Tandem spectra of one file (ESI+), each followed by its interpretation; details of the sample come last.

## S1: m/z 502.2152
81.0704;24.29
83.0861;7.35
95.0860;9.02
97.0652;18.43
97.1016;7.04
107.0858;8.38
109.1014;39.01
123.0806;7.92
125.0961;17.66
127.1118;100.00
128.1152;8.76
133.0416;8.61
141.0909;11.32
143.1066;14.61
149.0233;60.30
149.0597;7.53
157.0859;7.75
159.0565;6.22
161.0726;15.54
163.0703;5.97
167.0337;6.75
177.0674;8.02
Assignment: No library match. No formula scored well. Low-mass fragments fit 157.0859 C8H13O3+, 143.1066 C8H15O2+, 141.0909 C8H13O2+, 127.1118 C8H15O+, 109.1014 C8H13+, 107.0858 C8H11+, 97.1016 C7H13+, 97.0652 C6H9O+, 95.0860 C7H11+, 83.0861 C6H11+, 81.0704 C6H9+. RT = 5.1 min

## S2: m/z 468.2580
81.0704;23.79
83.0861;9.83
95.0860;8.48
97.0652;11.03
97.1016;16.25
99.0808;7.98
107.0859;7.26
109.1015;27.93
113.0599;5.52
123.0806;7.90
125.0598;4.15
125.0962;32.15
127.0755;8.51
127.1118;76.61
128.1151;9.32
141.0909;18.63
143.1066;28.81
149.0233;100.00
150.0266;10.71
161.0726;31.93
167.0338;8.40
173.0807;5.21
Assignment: Ion C24H38NO8+, likely [M+NH4]+ of C24H34O8; structure open. (p = 0.78). RT = 5.1 min.
Fragment ions: 81.0704 = C6H9+; 83.0861 = C6H11+; 95.0860 = C7H11+; 97.0652 = C6H9O+; 97.1016 = C7H13+; 99.0808 = C6H11O+; 107.0859 = C8H11+; 109.1015 = C8H13+; 113.0599 = C6H9O2+; 125.0598 = C7H9O2+; 127.0755 = C7H11O2+; 127.1118 = C8H15O+; 141.0909 = C8H13O2+; 143.1066 = C8H15O2+; 167.0338 = C8H7O4+; 173.0807 = C8H13O4+

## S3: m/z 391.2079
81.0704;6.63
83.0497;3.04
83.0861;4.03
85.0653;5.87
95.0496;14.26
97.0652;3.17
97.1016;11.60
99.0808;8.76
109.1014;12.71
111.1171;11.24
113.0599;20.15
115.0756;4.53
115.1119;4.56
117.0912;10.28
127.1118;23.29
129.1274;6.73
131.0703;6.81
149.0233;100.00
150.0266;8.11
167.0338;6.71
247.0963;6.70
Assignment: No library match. No formula scored well. Low-mass fragments fit 131.0703 C6H11O3+, 129.1274 C8H17O+, 127.1118 C8H15O+, 117.0912 C6H13O2+, 113.0599 C6H9O2+, 111.1171 C8H15+, 109.1014 C8H13+, 99.0808 C6H11O+, 97.1016 C7H13+, 95.0496 C6H7O+, 85.0653 C5H9O+, 81.0704 C6H9+. RT = 5.1 min

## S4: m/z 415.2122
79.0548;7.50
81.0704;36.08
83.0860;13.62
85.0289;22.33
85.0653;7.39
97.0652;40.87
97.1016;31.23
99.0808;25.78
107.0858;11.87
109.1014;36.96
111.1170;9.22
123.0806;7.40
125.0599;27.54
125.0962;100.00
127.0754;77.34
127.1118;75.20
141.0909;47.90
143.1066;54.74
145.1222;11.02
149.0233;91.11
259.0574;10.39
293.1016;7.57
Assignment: Tentative composition C24H31O6+. (p = 0.63). RT = 5.1 min.
Fragment ions: 79.0548 = C6H7+; 81.0704 = C6H9+; 83.0860 = C6H11+; 85.0289 = C4H5O2+; 85.0653 = C5H9O+; 97.0652 = C6H9O+; 97.1016 = C7H13+; 99.0808 = C6H11O+; 107.0858 = C8H11+; 109.1014 = C8H13+; 111.1170 = C8H15+; 125.0599 = C7H9O2+; 127.0754 = C7H11O2+; 127.1118 = C8H15O+; 141.0909 = C8H13O2+; 143.1066 = C8H15O2+; 145.1222 = C8H17O2+; 293.1016 = C15H17O6+ loss of C9H14

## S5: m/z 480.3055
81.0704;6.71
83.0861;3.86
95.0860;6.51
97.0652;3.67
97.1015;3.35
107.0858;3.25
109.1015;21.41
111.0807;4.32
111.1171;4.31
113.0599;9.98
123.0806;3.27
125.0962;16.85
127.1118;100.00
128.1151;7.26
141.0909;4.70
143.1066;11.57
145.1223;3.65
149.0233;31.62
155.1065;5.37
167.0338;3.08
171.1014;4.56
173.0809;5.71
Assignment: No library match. No formula scored well. Low-mass fragments fit 155.1065 C9H15O2+, 143.1066 C8H15O2+, 127.1118 C8H15O+, 113.0599 C6H9O2+, 109.1015 C8H13+, 95.0860 C7H11+, 81.0704 C6H9+. RT = 5.1 min

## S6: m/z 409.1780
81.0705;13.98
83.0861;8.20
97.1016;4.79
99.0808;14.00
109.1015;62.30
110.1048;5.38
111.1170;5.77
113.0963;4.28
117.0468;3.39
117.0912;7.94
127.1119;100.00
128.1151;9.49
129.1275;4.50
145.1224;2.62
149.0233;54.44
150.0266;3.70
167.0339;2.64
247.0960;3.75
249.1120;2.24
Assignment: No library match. No formula scored well. Low-mass fragments fit 127.1119 C8H15O+, 117.0912 C6H13O2+, 111.1170 C8H15+, 109.1015 C8H13+, 99.0808 C6H11O+, 83.0861 C6H11+, 81.0705 C6H9+. RT = 5.1 min

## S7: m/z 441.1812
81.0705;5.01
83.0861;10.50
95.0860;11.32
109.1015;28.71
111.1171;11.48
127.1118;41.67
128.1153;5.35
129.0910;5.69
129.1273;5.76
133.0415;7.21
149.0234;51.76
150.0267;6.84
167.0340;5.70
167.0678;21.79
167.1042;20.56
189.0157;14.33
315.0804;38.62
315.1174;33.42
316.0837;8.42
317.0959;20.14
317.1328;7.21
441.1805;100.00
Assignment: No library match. No formula scored well. Low-mass fragments fit 129.1273 C8H17O+, 129.0910 C7H13O2+, 127.1118 C8H15O+, 111.1171 C8H15+, 109.1015 C8H13+, 95.0860 C7H11+, 83.0861 C6H11+, 81.0705 C6H9+. RT = 5.1 min

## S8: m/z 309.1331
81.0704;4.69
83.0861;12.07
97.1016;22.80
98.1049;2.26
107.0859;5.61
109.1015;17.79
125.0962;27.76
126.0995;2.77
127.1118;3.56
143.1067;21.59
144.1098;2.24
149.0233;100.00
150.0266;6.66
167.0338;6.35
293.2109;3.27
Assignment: Likely Mono-(2-ethyl-5-carboxypentyl) phthalate, CCC(CCCC(=O)O)COC(=O)c1ccccc1C(=O)O or a close isomer (C16H20O6, [M+H]+). (p = 0.79). RT = 5.1 min.
Fragment ions: 81.0704 = C6H9+; 83.0861 = C6H11+; 97.1016 = C7H13+; 107.0859 = C8H11+; 109.1015 = C8H13+; 143.1067 = C8H15O2+ loss of C8H6O4; 167.0338 = C8H7O4+ loss of C8H14O2
Candidates for C16H20O6 [M+H]+, with the chance of each: Mono-(2-ethyl-5-carboxypentyl) phthalate, CCC(CCCC(=O)O)COC(=O)c1ccccc1C(=O)O: 24%; mono[2-(carboxymethyl)hexyl] phthalate, CCCCC(COC(=O)c1ccccc1C(=O)O)CC(=O)O: 18%; mono(7-carboxyheptyl) phthalate, O=C(O)CCCCCCCOC(=O)c1ccccc1C(=O)O: 4%; Mono(2-ethyl-5-carboxypentyl) terephthalate, CCC(CCCC(=O)O)COC(=O)c1ccc(C(=O)O)cc1: 3%; something else: 51%

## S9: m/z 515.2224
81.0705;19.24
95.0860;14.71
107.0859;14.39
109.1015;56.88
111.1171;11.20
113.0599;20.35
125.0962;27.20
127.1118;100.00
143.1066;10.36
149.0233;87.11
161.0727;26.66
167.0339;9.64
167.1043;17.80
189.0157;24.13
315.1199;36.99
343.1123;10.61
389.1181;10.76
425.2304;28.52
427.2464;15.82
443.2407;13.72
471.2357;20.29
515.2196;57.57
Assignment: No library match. No formula scored well. Low-mass fragments fit 143.1066 C8H15O2+, 127.1118 C8H15O+, 113.0599 C6H9O2+, 111.1171 C8H15+, 109.1015 C8H13+, 107.0859 C8H11+, 95.0860 C7H11+, 81.0705 C6H9+. RT = 5.1 min

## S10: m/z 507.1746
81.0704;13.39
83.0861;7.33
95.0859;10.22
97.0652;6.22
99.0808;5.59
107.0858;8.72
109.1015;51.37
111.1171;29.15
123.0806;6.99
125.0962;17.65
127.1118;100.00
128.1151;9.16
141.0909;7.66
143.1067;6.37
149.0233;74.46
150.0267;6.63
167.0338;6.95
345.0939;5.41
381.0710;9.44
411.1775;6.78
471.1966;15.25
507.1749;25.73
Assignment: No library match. No formula scored well. Losses from the precursor: HCl to 471.1966. Low-mass fragments fit 143.1067 C8H15O2+, 141.0909 C8H13O2+, 127.1118 C8H15O+, 111.1171 C8H15+, 109.1015 C8H13+, 107.0858 C8H11+, 99.0808 C6H11O+, 97.0652 C6H9O+, 95.0859 C7H11+, 83.0861 C6H11+, 81.0704 C6H9+. RT = 5.2 min

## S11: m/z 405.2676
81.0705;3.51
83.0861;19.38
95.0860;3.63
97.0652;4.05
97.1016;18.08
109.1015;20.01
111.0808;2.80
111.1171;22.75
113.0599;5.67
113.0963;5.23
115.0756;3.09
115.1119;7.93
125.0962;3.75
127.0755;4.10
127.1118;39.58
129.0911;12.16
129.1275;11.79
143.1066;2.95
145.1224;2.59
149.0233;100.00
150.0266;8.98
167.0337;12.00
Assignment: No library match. Formula candidates: C21H41O5S+ (96% of fragment height). Low-mass fragments fit 129.1275 C8H17O+, 129.0911 C7H13O2+, 127.1118 C8H15O+, 115.1119 C7H15O+, 113.0963 C7H13O+, 113.0599 C6H9O2+, 111.1171 C8H15+, 109.1015 C8H13+, 97.1016 C7H13+, 83.0861 C6H11+. RT = 5.2 min

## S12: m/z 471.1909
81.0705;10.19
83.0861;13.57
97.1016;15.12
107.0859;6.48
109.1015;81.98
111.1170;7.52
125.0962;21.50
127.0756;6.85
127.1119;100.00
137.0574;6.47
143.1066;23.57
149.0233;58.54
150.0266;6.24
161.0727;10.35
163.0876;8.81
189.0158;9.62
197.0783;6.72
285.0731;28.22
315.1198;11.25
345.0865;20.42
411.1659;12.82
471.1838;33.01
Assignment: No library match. No formula scored well. Low-mass fragments fit 143.1066 C8H15O2+, 127.1119 C8H15O+, 127.0756 C7H11O2+, 111.1170 C8H15+, 109.1015 C8H13+, 107.0859 C8H11+, 97.1016 C7H13+, 83.0861 C6H11+, 81.0705 C6H9+. RT = 5.2 min

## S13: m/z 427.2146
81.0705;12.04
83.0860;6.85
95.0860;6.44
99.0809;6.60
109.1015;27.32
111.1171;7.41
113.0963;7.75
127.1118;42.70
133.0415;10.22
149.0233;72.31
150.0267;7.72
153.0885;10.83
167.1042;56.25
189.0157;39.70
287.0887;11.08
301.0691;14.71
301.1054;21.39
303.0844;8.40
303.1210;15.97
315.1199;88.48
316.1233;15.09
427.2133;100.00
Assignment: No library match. No formula scored well. Low-mass fragments fit 127.1118 C8H15O+, 113.0963 C7H13O+, 111.1171 C8H15+, 109.1015 C8H13+, 99.0809 C6H11O+, 95.0860 C7H11+, 83.0860 C6H11+, 81.0705 C6H9+. RT = 5.2 min

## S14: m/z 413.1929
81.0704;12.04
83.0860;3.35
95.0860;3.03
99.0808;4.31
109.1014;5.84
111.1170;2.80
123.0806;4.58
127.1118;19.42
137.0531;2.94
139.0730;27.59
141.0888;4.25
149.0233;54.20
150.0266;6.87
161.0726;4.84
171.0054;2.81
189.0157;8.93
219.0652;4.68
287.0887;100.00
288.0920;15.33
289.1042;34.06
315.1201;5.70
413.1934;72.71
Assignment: Tentative composition C22H30NaO6+. (p = 0.65). RT = 5.2 min.
Fragment ions: 81.0704 = C6H9+; 99.0808 = C6H11O+; 109.1014 = C8H13+; 127.1118 = C8H15O+; 139.0730 = C6H12NaO2+; 141.0888 = C6H14NaO2+; 189.0157 = C8H6NaO4+; 219.0652 = C12H11O4+ loss of C10H19NaO2; 287.0887 = C14H16NaO5+ loss of C8H14O; 289.1042 = C14H18NaO5+ loss of C8H12O; 315.1201 = C16H20NaO5+ loss of C6H10O; 413.1934 = C22H30NaO6+ (precursor)

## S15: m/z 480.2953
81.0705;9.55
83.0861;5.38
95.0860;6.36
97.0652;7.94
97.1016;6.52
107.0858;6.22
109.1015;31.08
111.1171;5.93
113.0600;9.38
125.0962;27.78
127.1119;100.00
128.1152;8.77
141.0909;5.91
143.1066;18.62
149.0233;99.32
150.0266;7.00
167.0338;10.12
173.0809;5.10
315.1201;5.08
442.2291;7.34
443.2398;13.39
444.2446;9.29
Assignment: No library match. Formula candidates: C26H42NO7+ (81% of fragment height). Under C26H42NO7+: fragments: 173.0809 C8H13O4+, 167.0338 C8H7O4+, 143.1066 C8H15O2+, 141.0909 C8H13O2+, 127.1119 C8H15O+, 113.0600 C6H9O2+, 111.1171 C8H15+, 109.1015 C8H13+, 107.0858 C8H11+, 97.1016 C7H13+, 97.0652 C6H9O+, 95.0860 C7H11+, 83.0861 C6H11+, 81.0705 C6H9+. RT = 5.2 min

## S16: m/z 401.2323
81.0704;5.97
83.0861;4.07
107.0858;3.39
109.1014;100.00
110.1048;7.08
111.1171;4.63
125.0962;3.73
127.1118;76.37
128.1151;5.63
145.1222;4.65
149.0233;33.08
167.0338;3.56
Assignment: [M+H]+ of C24H32O5; a weak lead is Abiesadine q, CC(C)c1ccc2c(c1)C(=O)CC1C(C)(COC(=O)CCC(=O)O)CCCC21C or something close to it. This scan alone may not settle the call. (p = 0.51). RT = 5.2 min.
Fragment ions: 81.0704 = C6H9+; 83.0861 = C6H11+; 109.1014 = C8H13+; 111.1171 = C8H15+; 127.1118 = C8H15O+; 145.1222 = C8H17O2+
Candidates for C24H32O5 [M+H]+, with the chance of each: Abiesadine q, CC(C)c1ccc2c(c1)C(=O)CC1C(C)(COC(=O)CCC(=O)O)CCCC21C: 36%; COC(=O)CC(=O)OCC1(C)CCCC2(C)c3ccc(C(C)C)cc3C(=O)CC12 (in silico): 3%; something else: 61%

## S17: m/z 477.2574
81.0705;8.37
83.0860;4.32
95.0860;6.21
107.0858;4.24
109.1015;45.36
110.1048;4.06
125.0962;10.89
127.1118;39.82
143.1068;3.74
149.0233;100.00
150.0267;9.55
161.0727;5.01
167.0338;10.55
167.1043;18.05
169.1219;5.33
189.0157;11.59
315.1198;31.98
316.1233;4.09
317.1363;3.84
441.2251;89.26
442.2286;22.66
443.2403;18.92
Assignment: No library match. No formula scored well. Low-mass fragments fit 127.1118 C8H15O+, 109.1015 C8H13+, 95.0860 C7H11+, 81.0705 C6H9+. RT = 5.2 min

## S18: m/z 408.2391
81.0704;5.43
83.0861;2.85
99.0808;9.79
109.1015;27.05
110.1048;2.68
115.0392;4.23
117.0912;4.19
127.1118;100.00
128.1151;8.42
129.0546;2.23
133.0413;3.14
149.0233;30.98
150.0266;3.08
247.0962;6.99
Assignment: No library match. Formula candidates: C22H34NO6+ (82% of fragment height). Low-mass fragments fit 127.1118 C8H15O+, 109.1015 C8H13+, 99.0808 C6H11O+, 81.0704 C6H9+. RT = 5.2 min

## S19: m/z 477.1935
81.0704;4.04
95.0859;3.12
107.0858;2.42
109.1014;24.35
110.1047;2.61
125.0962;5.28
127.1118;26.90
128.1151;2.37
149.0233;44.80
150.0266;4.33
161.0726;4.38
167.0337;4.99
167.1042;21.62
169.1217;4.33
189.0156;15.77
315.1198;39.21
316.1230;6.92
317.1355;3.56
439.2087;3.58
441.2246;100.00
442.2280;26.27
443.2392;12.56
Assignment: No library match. No formula scored well. Low-mass fragments fit 127.1118 C8H15O+, 109.1014 C8H13+. RT = 5.2 min

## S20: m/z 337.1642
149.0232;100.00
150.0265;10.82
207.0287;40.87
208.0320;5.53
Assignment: Likely Butylphthalyl butylglycolate, CCCCOC(=O)COC(=O)c1ccccc1C(=O)OCCCC or a close isomer (C18H24O6, [M+H]+). Likely class: Benzene and substituted derivatives. (p = 0.85). RT = 5.2 min.
Fragment ions: 207.0287 = C10H7O5+ loss of C8H18O
Candidates for C18H24O6 [M+H]+, with the chance of each: Butylphthalyl butylglycolate, CCCCOC(=O)COC(=O)c1ccccc1C(=O)OCCCC: 21%; CCCCC(CC)COC(=O)c1ccccc1C(=O)OCC(=O)O (in silico): 3%; something else: 76%

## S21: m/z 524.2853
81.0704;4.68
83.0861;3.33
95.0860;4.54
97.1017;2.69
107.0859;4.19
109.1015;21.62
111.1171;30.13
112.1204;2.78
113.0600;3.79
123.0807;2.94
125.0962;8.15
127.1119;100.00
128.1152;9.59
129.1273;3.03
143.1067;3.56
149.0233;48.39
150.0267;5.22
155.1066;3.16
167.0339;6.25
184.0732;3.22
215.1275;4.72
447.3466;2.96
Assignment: Tentative composition C27H42NO9+. The call may need more than this one scan. (p = 0.58). RT = 5.2 min.
Fragment ions: 81.0704 = C6H9+; 95.0860 = C7H11+; 107.0859 = C8H11+; 109.1015 = C8H13+; 111.1171 = C8H15+; 127.1119 = C8H15O+; 167.0339 = C8H7O4+; 215.1275 = C11H19O4+
Candidates for C27H38O9 [M+NH4]+, with the chance of each: 11-Hydroxyprogesterone 11-glucuronide, CC(=O)C1CCC2C3CCC4=CC(=O)CCC4(C)C3C(OC3OC(C(=O)O)C(O)C(O)C3O)CC12C: 13%; something else: 87%

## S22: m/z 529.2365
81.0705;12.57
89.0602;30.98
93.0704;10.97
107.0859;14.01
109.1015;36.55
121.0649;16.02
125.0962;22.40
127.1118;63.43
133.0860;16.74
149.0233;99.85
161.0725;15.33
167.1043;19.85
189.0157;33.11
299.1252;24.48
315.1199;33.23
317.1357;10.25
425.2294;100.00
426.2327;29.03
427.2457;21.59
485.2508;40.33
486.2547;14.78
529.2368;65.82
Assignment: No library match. No formula scored well. Low-mass fragments fit 133.0860 C6H13O3+, 127.1118 C8H15O+, 121.0649 C8H9O+, 109.1015 C8H13+, 107.0859 C8H11+, 93.0704 C7H9+, 89.0602 C4H9O2+, 81.0705 C6H9+. Possible markers: 133.0860 (polyethylene glycol unit), 89.0602 (polyethylene glycol unit). RT = 5.3 min

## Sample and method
Source given for the study: Bike
MS platform: Q Exactive
Study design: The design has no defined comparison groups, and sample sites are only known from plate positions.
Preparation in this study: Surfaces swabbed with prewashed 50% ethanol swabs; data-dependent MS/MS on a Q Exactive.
Run details: setting: bike and helmet surfaces; extract: 50% ethanol swab; material: swab of bike, helmet or lock surface
Project: Wide MS Course Human Habitat Group 1
